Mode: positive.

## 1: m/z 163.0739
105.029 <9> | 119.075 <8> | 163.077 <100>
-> Tentative composition C10H11O2+. This scan alone may not settle the call. Retention time: 8.3 min.

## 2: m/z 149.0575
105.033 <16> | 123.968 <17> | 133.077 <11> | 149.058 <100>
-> Composition C9H9O2+; not identified further. May be an in-source fragment. Retention time: 9.4 min.

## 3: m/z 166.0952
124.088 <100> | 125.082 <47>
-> Ion C8H12N3O+, likely [M+H]+ of C8H11N3O; structure open. Retention time: 9.9 min.

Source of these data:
Acquired on: maXis
Method: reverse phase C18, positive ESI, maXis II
Run type: blank
Title: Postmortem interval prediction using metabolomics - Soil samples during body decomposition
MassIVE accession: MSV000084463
